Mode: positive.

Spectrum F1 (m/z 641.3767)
strong (>15%) at m/z 95.0856 [C7H11+] 299.2579 [C18H35O3+] 317.2688 [C18H37O4+] 318.2718.
weak (<15%) at m/z 81.0698 [C6H9+] 83.0858 [C6H11+] 85.0281 [C4H5O2+] 85.1008 [C6H13+] 97.1008 [C7H13+] 109.1007 [C8H13+] 111.1172 [C8H15+] 123.1161 [C9H15+] 125.1328 [C9H17+] 127.0380 [C6H7O3+] 137.1326 [C10H17+] 145.0493 [C6H9O4+] 151.1470 [C11H19+] 163.0605 [C6H11O5+] 207.2101 [C15H27+] 225.2209 [C15H29O+] 243.2316 [C15H31O2+] 300.2621.
Result: Best ion formula, uncertain: C30H57O14+. Observed at 649 s.

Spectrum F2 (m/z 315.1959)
strong (>15%) at m/z 102.0547 120.0655 171.0806 [C12H11O+] 187.1120 [C13H15O+] 188.1152 213.1277 [C15H17O+] 315.1953 [precursor].
weak (<15%) at m/z 74.0601 81.0691 [C6H9+] 117.0705 [C9H9+] 131.0854 [C10H11+] 145.0650 [C10H9O+] 147.0801 [C10H11O+] 157.0655 [C11H9O+] 199.1133 209.1302 227.1444.
Result: Tentatively CC(C)c1ccc2c(c1)C(=O)CC1C(C)(C(=O)O)CCCC21C (C20H26O3, [M+H]+). Class: Prenol lipids. Observed at 668 s.
Possible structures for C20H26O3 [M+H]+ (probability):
- CC(C)c1ccc2c(c1)C(=O)CC1C(C)(C(=O)O)CCCC21C 0.65
- CC(C)c1ccc2c(c1)C(=O)CC1C(C)(C)CCCC21C(=O)O 0.06
- CC(C)c1ccc2c(c1)C(=O)CC1C(C)(OC=O)CCCC21C 0.05
- CC(C)c1ccc2c(c1)CC(=O)C1C(C)(C(=O)O)CCCC21C 0.04
- CC(C)c1ccc2c(c1)C(=O)CC1(C)C(C(=O)O)CCCC21C 0.04
- something else 0.16

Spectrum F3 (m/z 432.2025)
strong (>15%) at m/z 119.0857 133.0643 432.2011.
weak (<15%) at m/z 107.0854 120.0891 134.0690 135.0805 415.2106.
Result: Fragments with one fitting formula: 135.0805 C9H11O+, 119.0857 C9H11+, 107.0854 C8H11+. Observed at 613 s.

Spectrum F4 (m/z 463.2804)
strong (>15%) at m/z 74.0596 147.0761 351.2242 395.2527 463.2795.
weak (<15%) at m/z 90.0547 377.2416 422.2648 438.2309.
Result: Fragments with one fitting formula: 147.0761 C5H11N2O3+, 90.0547 C3H8NO2+, 74.0596 C3H8NO+. Observed at 626 s.

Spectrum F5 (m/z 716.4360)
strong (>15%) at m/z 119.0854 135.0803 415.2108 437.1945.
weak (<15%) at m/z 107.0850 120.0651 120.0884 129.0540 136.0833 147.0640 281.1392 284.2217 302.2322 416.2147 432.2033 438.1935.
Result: Fragments with one fitting formula: 135.0803 C9H11O+, 129.0540 C6H9O3+, 120.0651 C4H10NO3+, 119.0854 C9H11+, 107.0850 C8H11+. Observed at 612 s.

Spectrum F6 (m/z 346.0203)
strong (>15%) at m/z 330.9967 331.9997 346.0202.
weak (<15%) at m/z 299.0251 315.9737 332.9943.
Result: Ranked ion formulas (unconfirmed): C16H12NO4S2+ (66% of fragment height); C10H13NNaO9S+ (66% of fragment height). Observed at 583 s.

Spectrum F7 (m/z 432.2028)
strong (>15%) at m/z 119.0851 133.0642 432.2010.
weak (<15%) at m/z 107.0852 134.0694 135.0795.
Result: Fragments with one fitting formula: 133.0642 C9H9O+, 119.0851 C9H11+, 107.0852 C8H11+. Observed at 614 s.

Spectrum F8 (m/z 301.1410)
strong (>15%) at m/z 301.1410 [precursor].
weak (<15%) at m/z 95.0851 [C7H11+] 117.0700 [C9H9+] 133.1007 [C10H13+] 173.1329 [C13H17+] 211.2054.
Result: C16H22NaO4+; most likely C16H22O4 as [M+Na]+. No structure assigned. Observed at 784 s.
Possible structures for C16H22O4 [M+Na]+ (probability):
- C=C(C)C(=O)OC1CCC2C3CC(CC3OC(C)=O)C12 0.22
- CC1(C)C(O)CCC2(C)C1CC(=O)CC21C=CC(=O)O1 0.10
- diethyl 2-(2,4,6-trimethylphenyl)propanedioate, CCOC(=O)C(C(=O)OCC)c1c(C)cc(C)cc1C 0.04
- CC(=O)OCC1=C(C)C2=CC(C)(C(=O)O)CC2CC1C (in silico) 0.03
- something else 0.61

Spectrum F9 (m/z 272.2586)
strong (>15%) at m/z 226.2528 [C15H32N+] 227.2559 272.2582 [precursor].
weak (<15%) at m/z 83.0853 [C6H11+] 97.1011.
Result: Tentatively 2-aminohexadecanoic acid, CCCCCCCCCCCCCCC(N)C(=O)O or a related isomer (C16H33NO2, [M+H]+). Class: Carboxylic acids and derivatives. Observed at 636 s.
Possible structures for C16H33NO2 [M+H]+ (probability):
- 2-aminohexadecanoic acid, CCCCCCCCCCCCCCC(N)C(=O)O 0.53
- something else 0.47

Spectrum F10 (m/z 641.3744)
strong (>15%) at m/z 299.2585 [C18H35O3+] 317.2687 [C18H37O4+].
weak (<15%) at m/z 81.0688 [C6H9+] 83.0860 [C6H11+] 85.0281 [C4H5O2+] 85.1008 [C6H13+] 95.0857 [C7H11+] 97.1012 [C7H13+] 109.1005 [C8H13+] 111.1166 [C8H15+] 123.1168 [C9H15+] 127.0390 [C6H7O3+] 137.1317 [C10H17+] 145.0500 [C6H9O4+] 151.1476 [C11H19+] 163.0593 [C6H11O5+] 207.2108 [C15H27+] 225.2218 [C15H29O+] 243.2325 [C15H31O2+] 300.2622 318.2727.
Result: Best ion formula, uncertain: C30H57O14+. Observed at 651 s.

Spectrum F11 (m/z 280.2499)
strong (>15%) at m/z 168.1245 [C7H14N5+] 224.1872 [C11H22N5+] 280.2495 [precursor].
weak (<15%) at m/z 112.0621 135.0802 149.0230.
Result: C15H30N5+; most likely C15H29N5 as [M+H]+. No structure assigned. A better scan would help confirm this. Observed at 618 s.

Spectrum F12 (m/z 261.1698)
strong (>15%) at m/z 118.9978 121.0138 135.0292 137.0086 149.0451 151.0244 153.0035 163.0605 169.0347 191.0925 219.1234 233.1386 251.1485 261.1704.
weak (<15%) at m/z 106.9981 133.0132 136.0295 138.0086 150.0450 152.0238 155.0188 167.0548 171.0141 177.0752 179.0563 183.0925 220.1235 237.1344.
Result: Precursor loses C2H4 to 233.1386, C3H6 to 219.1234. Observed at 721 s.

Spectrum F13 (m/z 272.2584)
strong (>15%) at m/z 226.2529 [C15H32N+] 227.2562 272.2579 [precursor].
weak (<15%) at m/z 69.0699 83.0855 [C6H11+] 97.1005 159.0672.
Result: Tentatively 2-aminohexadecanoic acid, CCCCCCCCCCCCCCC(N)C(=O)O or a related isomer (C16H33NO2, [M+H]+). Class: Carboxylic acids and derivatives. Observed at 635 s.
Possible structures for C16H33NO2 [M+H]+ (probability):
- 2-aminohexadecanoic acid, CCCCCCCCCCCCCCC(N)C(=O)O 0.53
- something else 0.47

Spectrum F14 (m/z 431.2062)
strong (>15%) at m/z 133.0647 [C9H9O+] 137.0456.
weak (<15%) at m/z 74.0602 105.0693 [C8H9+] 134.0679 147.0757 279.1236 297.1336 [C15H21O6+].
Result: C24H31O7+; most likely C24H30O7 as [M+H]+. No structure assigned. Class: Benzene and substituted derivatives. Observed at 599 s.

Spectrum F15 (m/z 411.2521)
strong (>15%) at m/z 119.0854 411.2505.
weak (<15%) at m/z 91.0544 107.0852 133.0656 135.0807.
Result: Fragments with one fitting formula: 135.0807 C9H11O+, 119.0854 C9H11+. Observed at 610 s.

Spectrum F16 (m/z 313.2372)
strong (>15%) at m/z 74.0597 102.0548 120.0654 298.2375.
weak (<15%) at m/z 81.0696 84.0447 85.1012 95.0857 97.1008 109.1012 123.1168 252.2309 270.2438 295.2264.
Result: Best ion formula, uncertain: C18H33O4+. The call may need more than this one scan. Some main peaks are unassigned, so the spectrum may be mixed. Observed at 652 s.

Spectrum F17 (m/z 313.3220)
strong (>15%) at m/z 142.1591 [C9H20N+] 172.1692 [C10H22NO+] 313.3208 [precursor].
weak (<15%) at m/z 173.1731.
Result: C19H41N2O+; most likely C19H40N2O as [M+H]+. No structure assigned. Class: Carboxylic acids and derivatives. A better scan would help confirm this. Observed at 622 s.

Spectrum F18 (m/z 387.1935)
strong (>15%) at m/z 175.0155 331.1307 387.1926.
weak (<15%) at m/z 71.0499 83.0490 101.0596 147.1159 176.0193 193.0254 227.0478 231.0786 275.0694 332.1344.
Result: Precursor loses C4H8 to 331.1307. Fragments with one fitting formula: 83.0490 C5H7O+. Observed at 596 s.

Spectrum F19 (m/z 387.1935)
strong (>15%) at m/z 175.0155 [C6H8O4P+] 331.1312 [C15H24O6P+] 387.1930 [precursor].
weak (<15%) at m/z 83.0486 [C5H7O+] 101.0587 [C5H9O2+] 176.0199 332.1358.
Result: Best ion formula, uncertain: C19H32O6P+. Observed at 595 s.
Possible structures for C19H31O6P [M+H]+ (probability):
- CC(C)(C)c1ccc(OP2(=O)OCC(CO)(CO)CO2)c(C(C)(C)C)c1 (in silico) 0.18
- something else 0.82

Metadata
Organism: Burkholderia cenocepacia
Instrument: impact II
This injection: medium: synthetic CF sputum medium (SCFM2); genotype: hmgA mutant (pyomelanin-producing); method: positive mode, impact II; strain: K56-2
Data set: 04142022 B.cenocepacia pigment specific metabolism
